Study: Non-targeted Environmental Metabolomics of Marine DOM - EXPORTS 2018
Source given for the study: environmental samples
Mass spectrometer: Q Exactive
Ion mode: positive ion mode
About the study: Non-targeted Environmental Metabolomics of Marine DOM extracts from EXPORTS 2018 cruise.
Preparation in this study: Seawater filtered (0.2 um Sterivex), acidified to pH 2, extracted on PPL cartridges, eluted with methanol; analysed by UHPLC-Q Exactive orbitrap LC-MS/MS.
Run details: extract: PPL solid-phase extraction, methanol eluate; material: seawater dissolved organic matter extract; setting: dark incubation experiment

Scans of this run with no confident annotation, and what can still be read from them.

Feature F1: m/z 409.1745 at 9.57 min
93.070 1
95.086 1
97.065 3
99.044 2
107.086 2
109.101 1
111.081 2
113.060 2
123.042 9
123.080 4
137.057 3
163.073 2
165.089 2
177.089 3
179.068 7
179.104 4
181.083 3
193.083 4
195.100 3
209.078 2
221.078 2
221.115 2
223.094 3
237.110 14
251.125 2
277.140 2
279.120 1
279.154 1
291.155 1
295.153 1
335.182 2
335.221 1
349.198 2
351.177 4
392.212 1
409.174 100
Tentative composition C21H26N2NaO5+. Another ion of the same compound would help confirm this. Confidence 0.51.
Assigned peaks: m/z 93.070 C7H9+; m/z 95.086 C7H11+; m/z 97.065 C6H9O+; m/z 99.044 C5H7O2+; m/z 107.086 C8H11+; m/z 109.101 C8H13+; m/z 111.081 C7H11O+; m/z 113.060 C6H9O2+; m/z 123.042 C5H8NaO2+; m/z 137.057 C6H10NaO2+; m/z 163.073 C8H12NaO2+; m/z 165.089 C8H14NaO2+; m/z 177.089 C9H14NaO2+; m/z 179.068 C8H12NaO3+; m/z 179.104 C9H16NaO2+; m/z 181.083 C8H14NaO3+; m/z 193.083 C9H14NaO3+; m/z 195.100 C9H16NaO3+; m/z 209.078 C9H14NaO4+; m/z 221.078 C10H14NaO4+ (C11H12N2O lost); m/z 221.115 C11H18NaO3+ (C10H8N2O2 lost); m/z 223.094 C10H16NaO4+ (C11H10N2O lost); m/z 237.110 C11H18NaO4+ (C10H8N2O lost); m/z 251.125 C12H20NaO4+ (C9H6N2O lost); m/z 277.140 C14H22NaO4+ (C7H4N2O lost); m/z 279.120 C13H20NaO5+ (C8H6N2 lost); m/z 409.174 C21H26N2NaO5+ (precursor)

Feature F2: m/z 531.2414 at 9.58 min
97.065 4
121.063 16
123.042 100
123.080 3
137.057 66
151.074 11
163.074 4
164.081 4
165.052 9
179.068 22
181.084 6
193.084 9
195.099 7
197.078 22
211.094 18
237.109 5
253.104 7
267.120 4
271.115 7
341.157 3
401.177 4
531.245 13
Tentative formulas, best first: C23H40NaO12+ 0.22. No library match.

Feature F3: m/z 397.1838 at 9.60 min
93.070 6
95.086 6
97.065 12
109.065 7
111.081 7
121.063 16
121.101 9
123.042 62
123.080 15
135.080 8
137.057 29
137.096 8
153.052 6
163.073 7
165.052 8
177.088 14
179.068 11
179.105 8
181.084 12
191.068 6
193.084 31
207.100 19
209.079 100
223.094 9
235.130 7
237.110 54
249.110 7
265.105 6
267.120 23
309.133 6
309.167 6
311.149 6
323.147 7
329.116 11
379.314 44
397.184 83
C18H30NaO8+; most likely C18H30O8 as [M+Na]+. No structure assigned. Confidence 0.88.
Assigned peaks: m/z 93.070 C7H9+; m/z 95.086 C7H11+; m/z 97.065 C6H9O+; m/z 109.065 C7H9O+; m/z 111.081 C7H11O+; m/z 121.063 C6H10NaO+; m/z 121.101 C9H13+; m/z 123.042 C5H8NaO2+; m/z 135.080 C9H11O+; m/z 137.057 C6H10NaO2+; m/z 137.096 C9H13O+; m/z 153.052 C6H10NaO3+; m/z 163.073 C8H12NaO2+; m/z 165.052 C7H10NaO3+; m/z 177.088 C9H14NaO2+; m/z 179.068 C8H12NaO3+; m/z 179.105 C9H16NaO2+; m/z 181.084 C8H14NaO3+; m/z 191.068 C9H12NaO3+; m/z 193.084 C9H14NaO3+; m/z 207.100 C10H16NaO3+ (C8H14O5 lost); m/z 209.079 C9H14NaO4+ (C9H16O4 lost); m/z 223.094 C10H16NaO4+ (C8H14O4 lost); m/z 235.130 C12H20NaO3+ (C6H10O5 lost); m/z 237.110 C11H18NaO4+ (C7H12O4 lost); m/z 249.110 C12H18NaO4+ (C6H12O4 lost); m/z 265.105 C12H18NaO5+ (C6H12O3 lost); m/z 267.120 C12H20NaO5+ (C6H10O3 lost); m/z 309.133 C16H21O6+ (C2H9NaO2 lost); m/z 309.167 C15H26NaO5+ (C3H4O3 lost); m/z 311.149 C16H23O6+ (C2H7NaO2 lost); m/z 323.147 C15H24NaO6+ (C3H6O2 lost); m/z 397.184 C18H30NaO8+ (precursor)

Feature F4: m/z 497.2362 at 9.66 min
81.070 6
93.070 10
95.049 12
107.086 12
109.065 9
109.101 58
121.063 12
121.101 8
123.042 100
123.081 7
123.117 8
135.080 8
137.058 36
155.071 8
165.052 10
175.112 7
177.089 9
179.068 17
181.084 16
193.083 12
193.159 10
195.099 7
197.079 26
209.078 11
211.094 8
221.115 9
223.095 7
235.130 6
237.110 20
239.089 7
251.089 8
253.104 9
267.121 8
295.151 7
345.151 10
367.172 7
Tentative composition C23H38NaO10+. Confidence 0.56.
Assigned peaks: m/z 81.070 C6H9+; m/z 93.070 C7H9+; m/z 95.049 C6H7O+; m/z 107.086 C8H11+; m/z 109.065 C7H9O+; m/z 109.101 C8H13+; m/z 121.063 C6H10NaO+; m/z 121.101 C9H13+; m/z 123.042 C5H8NaO2+; m/z 123.117 C9H15+; m/z 135.080 C9H11O+; m/z 137.058 C6H10NaO2+; m/z 155.071 C8H11O3+; m/z 165.052 C7H10NaO3+; m/z 175.112 C12H15O+; m/z 177.089 C9H14NaO2+; m/z 179.068 C8H12NaO3+; m/z 181.084 C8H14NaO3+; m/z 193.083 C9H14NaO3+; m/z 193.159 C13H21O+; m/z 195.099 C9H16NaO3+; m/z 197.079 C8H14NaO4+; m/z 209.078 C9H14NaO4+; m/z 211.094 C9H16NaO4+; m/z 221.115 C11H18NaO3+; m/z 223.095 C10H16NaO4+; m/z 235.130 C12H20NaO3+; m/z 237.110 C11H18NaO4+; m/z 239.089 C10H16NaO5+; m/z 251.089 C11H16NaO5+; m/z 267.121 C12H20NaO5+; m/z 295.151 C14H24NaO5+

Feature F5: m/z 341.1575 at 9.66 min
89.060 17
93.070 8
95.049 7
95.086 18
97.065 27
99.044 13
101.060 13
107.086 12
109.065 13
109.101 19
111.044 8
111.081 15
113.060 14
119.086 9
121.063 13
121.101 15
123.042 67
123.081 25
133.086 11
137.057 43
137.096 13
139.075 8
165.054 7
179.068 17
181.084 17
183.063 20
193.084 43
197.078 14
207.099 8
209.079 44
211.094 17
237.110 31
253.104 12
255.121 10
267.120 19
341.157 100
C15H26NaO7+; most likely C15H26O7 as [M+Na]+. No structure assigned. Confidence 0.76.
Assigned peaks: m/z 89.060 C4H9O2+; m/z 93.070 C7H9+; m/z 95.049 C6H7O+; m/z 95.086 C7H11+; m/z 97.065 C6H9O+; m/z 99.044 C5H7O2+; m/z 101.060 C5H9O2+; m/z 107.086 C8H11+; m/z 109.065 C7H9O+; m/z 109.101 C8H13+; m/z 111.044 C6H7O2+; m/z 111.081 C7H11O+; m/z 113.060 C6H9O2+; m/z 119.086 C9H11+; m/z 121.063 C6H10NaO+; m/z 121.101 C9H13+; m/z 123.042 C5H8NaO2+; m/z 133.086 C6H13O3+; m/z 137.057 C6H10NaO2+; m/z 137.096 C9H13O+; m/z 139.075 C8H11O2+; m/z 179.068 C8H12NaO3+ (C7H14O4 lost); m/z 181.084 C8H14NaO3+ (C7H12O4 lost); m/z 183.063 C7H12NaO4+ (C8H14O3 lost); m/z 193.084 C9H14NaO3+ (C6H12O4 lost); m/z 197.078 C8H14NaO4+ (C7H12O3 lost); m/z 207.099 C10H16NaO3+ (C5H10O4 lost); m/z 209.079 C9H14NaO4+ (C6H12O3 lost); m/z 211.094 C9H16NaO4+ (C6H10O3 lost); m/z 237.110 C11H18NaO4+ (C4H8O3 lost); m/z 253.104 C11H18NaO5+ (C4H8O2 lost); m/z 255.121 C11H20NaO5+ (C4H6O2 lost); m/z 267.120 C12H20NaO5+ (C3H6O2 lost); m/z 341.157 C15H26NaO7+ (precursor)

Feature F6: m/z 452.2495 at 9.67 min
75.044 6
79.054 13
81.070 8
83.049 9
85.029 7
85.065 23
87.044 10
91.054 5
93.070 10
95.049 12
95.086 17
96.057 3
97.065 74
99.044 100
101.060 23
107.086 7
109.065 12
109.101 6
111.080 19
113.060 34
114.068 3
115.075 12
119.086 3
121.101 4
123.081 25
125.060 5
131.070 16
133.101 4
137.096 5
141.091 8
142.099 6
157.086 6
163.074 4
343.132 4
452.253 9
C20H38NO10+; most likely C20H34O10 as [M+NH4]+. No structure assigned. Confidence 0.76.
Assigned peaks: m/z 75.044 C3H7O2+; m/z 79.054 C6H7+; m/z 81.070 C6H9+; m/z 83.049 C5H7O+; m/z 85.029 C4H5O2+; m/z 85.065 C5H9O+; m/z 87.044 C4H7O2+; m/z 91.054 C7H7+; m/z 93.070 C7H9+; m/z 95.049 C6H7O+; m/z 95.086 C7H11+; m/z 97.065 C6H9O+; m/z 99.044 C5H7O2+; m/z 101.060 C5H9O2+; m/z 107.086 C8H11+; m/z 109.065 C7H9O+; m/z 109.101 C8H13+; m/z 111.080 C7H11O+; m/z 113.060 C6H9O2+; m/z 115.075 C6H11O2+; m/z 125.060 C7H9O2+; m/z 131.070 C6H11O3+; m/z 137.096 C9H13O+; m/z 141.091 C8H13O2+; m/z 157.086 C8H13O3+; m/z 452.253 C20H38NO10+ (precursor)

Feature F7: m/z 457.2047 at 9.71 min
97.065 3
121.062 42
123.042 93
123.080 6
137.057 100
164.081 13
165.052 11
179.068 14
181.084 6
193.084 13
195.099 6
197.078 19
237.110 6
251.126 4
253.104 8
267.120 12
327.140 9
C20H34NaO10+; most likely C20H34O10 as [M+Na]+. No structure assigned. Confidence 0.85.
Assigned peaks: m/z 121.062 C6H10NaO+; m/z 123.042 C5H8NaO2+; m/z 137.057 C6H10NaO2+; m/z 165.052 C7H10NaO3+; m/z 179.068 C8H12NaO3+; m/z 181.084 C8H14NaO3+; m/z 193.084 C9H14NaO3+; m/z 195.099 C9H16NaO3+; m/z 197.078 C8H14NaO4+; m/z 237.110 C11H18NaO4+; m/z 251.126 C12H20NaO4+; m/z 253.104 C11H18NaO5+; m/z 267.120 C12H20NaO5+ (C8H14O5 lost)

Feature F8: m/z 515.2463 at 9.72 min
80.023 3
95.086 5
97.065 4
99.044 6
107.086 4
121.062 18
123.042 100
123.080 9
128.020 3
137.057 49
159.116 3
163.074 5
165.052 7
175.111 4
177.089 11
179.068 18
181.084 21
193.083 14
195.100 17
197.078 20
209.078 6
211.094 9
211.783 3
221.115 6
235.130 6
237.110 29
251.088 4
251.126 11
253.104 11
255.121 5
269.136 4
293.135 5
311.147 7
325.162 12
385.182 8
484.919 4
C23H40NaO11+; most likely C23H40O11 as [M+Na]+. No structure assigned. Confidence 0.74.
Assigned peaks: m/z 95.086 C7H11+; m/z 99.044 C5H7O2+; m/z 121.062 C6H10NaO+; m/z 123.042 C5H8NaO2+; m/z 137.057 C6H10NaO2+; m/z 165.052 C7H10NaO3+; m/z 175.111 C12H15O+; m/z 177.089 C9H14NaO2+; m/z 179.068 C8H12NaO3+; m/z 181.084 C8H14NaO3+; m/z 193.083 C9H14NaO3+; m/z 195.100 C9H16NaO3+; m/z 197.078 C8H14NaO4+; m/z 209.078 C9H14NaO4+; m/z 211.094 C9H16NaO4+; m/z 221.115 C11H18NaO3+; m/z 235.130 C12H20NaO3+; m/z 237.110 C11H18NaO4+; m/z 251.126 C12H20NaO4+; m/z 253.104 C11H18NaO5+; m/z 255.121 C11H20NaO5+; m/z 311.147 C14H24NaO6+; m/z 325.162 C15H26NaO6+ (C8H14O5 lost)

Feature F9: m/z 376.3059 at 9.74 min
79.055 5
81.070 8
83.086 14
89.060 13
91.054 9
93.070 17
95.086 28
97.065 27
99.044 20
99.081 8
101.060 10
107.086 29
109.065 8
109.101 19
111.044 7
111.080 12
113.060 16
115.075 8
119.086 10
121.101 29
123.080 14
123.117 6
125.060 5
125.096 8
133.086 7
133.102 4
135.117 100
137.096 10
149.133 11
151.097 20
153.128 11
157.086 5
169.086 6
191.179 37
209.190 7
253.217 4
C20H42NO5+; most likely C20H38O5 as [M+NH4]+. No structure assigned. Confidence 0.86.
Assigned peaks: m/z 79.055 C6H7+; m/z 81.070 C6H9+; m/z 83.086 C6H11+; m/z 91.054 C7H7+; m/z 93.070 C7H9+; m/z 95.086 C7H11+; m/z 97.065 C6H9O+; m/z 99.044 C5H7O2+; m/z 99.081 C6H11O+; m/z 101.060 C5H9O2+; m/z 107.086 C8H11+; m/z 109.065 C7H9O+; m/z 109.101 C8H13+; m/z 111.044 C6H7O2+; m/z 111.080 C7H11O+; m/z 113.060 C6H9O2+; m/z 115.075 C6H11O2+; m/z 119.086 C9H11+; m/z 121.101 C9H13+; m/z 123.117 C9H15+; m/z 125.060 C7H9O2+; m/z 125.096 C8H13O+; m/z 133.102 C10H13+; m/z 135.117 C10H15+; m/z 137.096 C9H13O+; m/z 149.133 C11H17+; m/z 151.097 C6H15O4+; m/z 153.128 C10H17O+; m/z 157.086 C8H13O3+; m/z 169.086 C9H13O3+; m/z 191.179 C14H23+ (C6H19NO5 lost)

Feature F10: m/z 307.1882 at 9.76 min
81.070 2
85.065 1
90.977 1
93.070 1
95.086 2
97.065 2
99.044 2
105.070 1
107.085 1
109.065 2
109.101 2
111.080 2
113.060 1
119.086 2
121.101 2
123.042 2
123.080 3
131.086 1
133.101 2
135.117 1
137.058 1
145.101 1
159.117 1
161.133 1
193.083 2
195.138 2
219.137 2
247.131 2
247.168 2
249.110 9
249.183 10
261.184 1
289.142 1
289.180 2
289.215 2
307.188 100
C16H28NaO4+; most likely C16H28O4 as [M+Na]+. No structure assigned. Confidence 0.87.
Assigned peaks: m/z 81.070 C6H9+; m/z 85.065 C5H9O+; m/z 93.070 C7H9+; m/z 95.086 C7H11+; m/z 97.065 C6H9O+; m/z 99.044 C5H7O2+; m/z 105.070 C8H9+; m/z 107.085 C8H11+; m/z 109.065 C7H9O+ (C9H19NaO3 lost); m/z 109.101 C8H13+ (C8H15NaO4 lost); m/z 111.080 C7H11O+ (C9H17NaO3 lost); m/z 113.060 C6H9O2+ (C10H19NaO2 lost); m/z 119.086 C9H11+ (C7H17NaO4 lost); m/z 121.101 C9H13+ (C7H15NaO4 lost); m/z 123.042 C5H8NaO2+ (C11H20O2 lost); m/z 131.086 C10H11+ (C6H17NaO4 lost); m/z 133.101 C10H13+ (C6H15NaO4 lost); m/z 135.117 C10H15+ (C6H13NaO4 lost); m/z 137.058 C6H10NaO2+ (C10H18O2 lost); m/z 145.101 C11H13+ (C5H15NaO4 lost); m/z 159.117 C12H15+ (C4H13NaO4 lost); m/z 161.133 C12H17+ (C4H11NaO4 lost); m/z 193.083 C9H14NaO3+ (C7H14O lost); m/z 195.138 C12H19O2+ (C4H9NaO2 lost); m/z 247.131 C13H20NaO3+ (C3H8O lost); m/z 249.110 C12H18NaO4+ (C4H10 lost); m/z 249.183 C14H26NaO2+ (C2H2O2 lost); m/z 307.188 C16H28NaO4+ (precursor)

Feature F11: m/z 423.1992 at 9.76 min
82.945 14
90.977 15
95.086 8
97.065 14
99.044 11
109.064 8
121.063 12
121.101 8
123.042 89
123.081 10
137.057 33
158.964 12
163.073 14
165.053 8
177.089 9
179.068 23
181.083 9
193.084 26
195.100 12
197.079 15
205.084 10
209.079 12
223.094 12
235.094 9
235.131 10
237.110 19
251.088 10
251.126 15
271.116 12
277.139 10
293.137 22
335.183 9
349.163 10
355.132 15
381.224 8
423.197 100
C20H32NaO8+; most likely C20H32O8 as [M+Na]+. No structure assigned. Confidence 0.84.
Assigned peaks: m/z 95.086 C7H11+; m/z 97.065 C6H9O+; m/z 99.044 C5H7O2+; m/z 109.064 C7H9O+; m/z 121.063 C6H10NaO+; m/z 121.101 C9H13+; m/z 123.042 C5H8NaO2+; m/z 137.057 C6H10NaO2+; m/z 163.073 C8H12NaO2+; m/z 165.053 C7H10NaO3+; m/z 177.089 C9H14NaO2+; m/z 179.068 C8H12NaO3+; m/z 181.083 C8H14NaO3+; m/z 193.084 C9H14NaO3+; m/z 195.100 C9H16NaO3+; m/z 197.079 C8H14NaO4+; m/z 205.084 C10H14NaO3+; m/z 209.079 C9H14NaO4+; m/z 223.094 C10H16NaO4+; m/z 235.094 C11H16NaO4+ (C9H16O4 lost); m/z 235.131 C12H20NaO3+ (C8H12O5 lost); m/z 237.110 C11H18NaO4+ (C9H14O4 lost); m/z 251.126 C12H20NaO4+ (C8H12O4 lost); m/z 293.137 C14H22NaO5+ (C6H10O3 lost); m/z 335.183 C17H28NaO5+ (C3H4O3 lost); m/z 349.163 C17H26NaO6+ (C3H6O2 lost); m/z 423.197 C20H32NaO8+ (precursor)

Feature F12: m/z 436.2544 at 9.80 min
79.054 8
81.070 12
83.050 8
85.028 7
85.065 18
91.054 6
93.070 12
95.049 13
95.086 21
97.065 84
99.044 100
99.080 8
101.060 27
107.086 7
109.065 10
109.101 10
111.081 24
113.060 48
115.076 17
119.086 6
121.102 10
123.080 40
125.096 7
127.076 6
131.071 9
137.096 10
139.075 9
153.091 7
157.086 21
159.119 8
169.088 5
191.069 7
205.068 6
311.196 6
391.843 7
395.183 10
C20H38NO9+; most likely C20H34O9 as [M+NH4]+. No structure assigned. Confidence 0.86.
Assigned peaks: m/z 79.054 C6H7+; m/z 81.070 C6H9+; m/z 83.050 C5H7O+; m/z 85.028 C4H5O2+; m/z 85.065 C5H9O+; m/z 91.054 C7H7+; m/z 93.070 C7H9+; m/z 95.049 C6H7O+; m/z 95.086 C7H11+; m/z 97.065 C6H9O+; m/z 99.044 C5H7O2+; m/z 99.080 C6H11O+; m/z 101.060 C5H9O2+; m/z 107.086 C8H11+; m/z 109.065 C7H9O+; m/z 109.101 C8H13+; m/z 111.081 C7H11O+; m/z 113.060 C6H9O2+; m/z 115.076 C6H11O2+; m/z 119.086 C9H11+; m/z 121.102 C9H13+; m/z 125.096 C8H13O+; m/z 127.076 C7H11O2+; m/z 131.071 C6H11O3+; m/z 137.096 C9H13O+; m/z 139.075 C8H11O2+; m/z 153.091 C9H13O2+; m/z 157.086 C8H13O3+

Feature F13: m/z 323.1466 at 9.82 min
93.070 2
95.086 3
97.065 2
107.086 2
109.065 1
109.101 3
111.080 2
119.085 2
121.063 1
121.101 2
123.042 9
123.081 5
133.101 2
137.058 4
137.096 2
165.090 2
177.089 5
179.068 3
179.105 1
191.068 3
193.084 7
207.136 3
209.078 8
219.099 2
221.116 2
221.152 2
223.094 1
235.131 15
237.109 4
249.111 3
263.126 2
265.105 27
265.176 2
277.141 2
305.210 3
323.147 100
C15H24NaO6+; most likely C15H24O6 as [M+Na]+. No structure assigned. Confidence 0.86.
Assigned peaks: m/z 93.070 C7H9+; m/z 95.086 C7H11+; m/z 97.065 C6H9O+; m/z 107.086 C8H11+; m/z 109.065 C7H9O+; m/z 109.101 C8H13+; m/z 111.080 C7H11O+; m/z 119.085 C9H11+; m/z 121.063 C6H10NaO+; m/z 121.101 C9H13+; m/z 123.042 C5H8NaO2+; m/z 133.101 C10H13+ (C5H11NaO6 lost); m/z 137.058 C6H10NaO2+ (C9H14O4 lost); m/z 137.096 C9H13O+ (C6H11NaO5 lost); m/z 177.089 C9H14NaO2+ (C6H10O4 lost); m/z 179.068 C8H12NaO3+ (C7H12O3 lost); m/z 179.105 C9H16NaO2+ (C6H8O4 lost); m/z 191.068 C9H12NaO3+ (C6H12O3 lost); m/z 193.084 C9H14NaO3+ (C6H10O3 lost); m/z 207.136 C11H20NaO2+ (C4H4O4 lost); m/z 209.078 C9H14NaO4+ (C6H10O2 lost); m/z 219.099 C11H16NaO3+ (C4H8O3 lost); m/z 221.152 C12H22NaO2+ (C3H2O4 lost); m/z 223.094 C10H16NaO4+ (C5H8O2 lost); m/z 235.131 C12H20NaO3+ (C3H4O3 lost); m/z 237.109 C11H18NaO4+ (C4H6O2 lost); m/z 249.111 C12H18NaO4+ (C3H6O2 lost); m/z 263.126 C13H20NaO4+ (C2H4O2 lost); m/z 265.105 C12H18NaO5+ (C3H6O lost); m/z 277.141 C14H22NaO4+ (CH2O2 lost); m/z 323.147 C15H24NaO6+ (precursor)

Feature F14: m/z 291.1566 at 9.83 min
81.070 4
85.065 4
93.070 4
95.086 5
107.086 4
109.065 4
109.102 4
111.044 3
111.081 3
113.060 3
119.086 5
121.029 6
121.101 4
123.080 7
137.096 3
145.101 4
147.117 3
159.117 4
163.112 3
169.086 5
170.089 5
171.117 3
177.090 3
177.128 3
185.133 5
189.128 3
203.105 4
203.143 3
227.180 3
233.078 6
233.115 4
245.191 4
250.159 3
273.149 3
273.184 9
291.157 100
C15H24NaO4+; most likely C15H24O4 as [M+Na]+. No structure assigned. A better scan would help confirm this. Confidence 0.84.
Assigned peaks: m/z 81.070 C6H9+; m/z 85.065 C5H9O+; m/z 93.070 C7H9+ (C8H15NaO4 lost); m/z 95.086 C7H11+ (C8H13NaO4 lost); m/z 107.086 C8H11+ (C7H13NaO4 lost); m/z 109.065 C7H9O+ (C8H15NaO3 lost); m/z 109.102 C8H13+ (C7H11NaO4 lost); m/z 111.044 C6H7O2+ (C9H17NaO2 lost); m/z 111.081 C7H11O+ (C8H13NaO3 lost); m/z 113.060 C6H9O2+ (C9H15NaO2 lost); m/z 119.086 C9H11+ (C6H13NaO4 lost); m/z 121.029 C7H5O2+ (C8H19NaO2 lost); m/z 121.101 C9H13+ (C6H11NaO4 lost); m/z 137.096 C9H13O+ (C6H11NaO3 lost); m/z 145.101 C11H13+ (C4H11NaO4 lost); m/z 147.117 C11H15+ (C4H9NaO4 lost); m/z 159.117 C12H15+ (C3H9NaO4 lost); m/z 163.112 C11H15O+ (C4H9NaO3 lost); m/z 169.086 C9H13O3+ (C6H11NaO lost); m/z 171.117 C13H15+ (C2H9NaO4 lost); m/z 177.128 C12H17O+ (C3H7NaO3 lost); m/z 185.133 C14H17+ (CH7NaO4 lost); m/z 189.128 C13H17O+ (C2H7NaO3 lost); m/z 203.105 C11H16NaO2+ (C4H8O2 lost); m/z 203.143 C14H19O+ (CH5NaO3 lost); m/z 233.078 C11H14NaO4+ (C4H10 lost); m/z 233.115 C12H18NaO3+ (C3H6O lost); m/z 291.157 C15H24NaO4+ (precursor)

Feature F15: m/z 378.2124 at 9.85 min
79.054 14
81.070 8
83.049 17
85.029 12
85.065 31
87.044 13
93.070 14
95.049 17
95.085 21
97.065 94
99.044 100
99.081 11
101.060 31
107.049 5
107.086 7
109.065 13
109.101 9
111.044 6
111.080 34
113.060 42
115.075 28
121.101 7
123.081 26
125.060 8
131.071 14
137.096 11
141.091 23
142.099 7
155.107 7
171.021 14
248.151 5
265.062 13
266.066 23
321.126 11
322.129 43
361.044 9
Tentative composition C17H32NO8+. Confidence 0.81.
Assigned peaks: m/z 79.054 C6H7+; m/z 81.070 C6H9+; m/z 83.049 C5H7O+; m/z 85.029 C4H5O2+; m/z 85.065 C5H9O+; m/z 87.044 C4H7O2+; m/z 93.070 C7H9+; m/z 95.049 C6H7O+; m/z 95.085 C7H11+; m/z 97.065 C6H9O+; m/z 99.044 C5H7O2+; m/z 99.081 C6H11O+; m/z 101.060 C5H9O2+; m/z 107.049 C7H7O+; m/z 107.086 C8H11+; m/z 109.065 C7H9O+; m/z 109.101 C8H13+; m/z 111.044 C6H7O2+; m/z 111.080 C7H11O+; m/z 113.060 C6H9O2+; m/z 115.075 C6H11O2+; m/z 121.101 C9H13+; m/z 125.060 C7H9O2+; m/z 131.071 C6H11O3+; m/z 137.096 C9H13O+; m/z 141.091 C8H13O2+; m/z 155.107 C9H15O2+

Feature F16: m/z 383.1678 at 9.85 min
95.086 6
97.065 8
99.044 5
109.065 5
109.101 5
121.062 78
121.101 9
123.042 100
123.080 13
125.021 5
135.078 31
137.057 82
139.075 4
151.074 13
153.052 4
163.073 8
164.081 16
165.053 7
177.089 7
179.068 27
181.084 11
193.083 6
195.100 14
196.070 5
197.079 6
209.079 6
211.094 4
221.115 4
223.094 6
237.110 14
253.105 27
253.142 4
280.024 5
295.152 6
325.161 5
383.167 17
C17H28NaO8+; most likely C17H28O8 as [M+Na]+. No structure assigned. Confidence 0.82.
Assigned peaks: m/z 95.086 C7H11+; m/z 97.065 C6H9O+; m/z 99.044 C5H7O2+; m/z 109.065 C7H9O+; m/z 109.101 C8H13+; m/z 121.062 C6H10NaO+; m/z 121.101 C9H13+; m/z 123.042 C5H8NaO2+; m/z 125.021 C4H6NaO3+; m/z 135.078 C7H12NaO+; m/z 137.057 C6H10NaO2+; m/z 139.075 C8H11O2+; m/z 151.074 C7H12NaO2+; m/z 163.073 C8H12NaO2+; m/z 165.053 C7H10NaO3+; m/z 177.089 C9H14NaO2+; m/z 179.068 C8H12NaO3+; m/z 181.084 C8H14NaO3+; m/z 193.083 C9H14NaO3+ (C8H14O5 lost); m/z 195.100 C9H16NaO3+ (C8H12O5 lost); m/z 197.079 C8H14NaO4+ (C9H14O4 lost); m/z 209.079 C9H14NaO4+ (C8H14O4 lost); m/z 221.115 C11H18NaO3+ (C6H10O5 lost); m/z 223.094 C10H16NaO4+ (C7H12O4 lost); m/z 237.110 C11H18NaO4+ (C6H10O4 lost); m/z 253.105 C11H18NaO5+ (C6H10O3 lost); m/z 253.142 C12H22NaO4+ (C5H6O4 lost); m/z 295.152 C14H24NaO5+ (C3H4O3 lost); m/z 325.161 C15H26NaO6+ (C2H2O2 lost); m/z 383.167 C17H28NaO8+ (precursor)
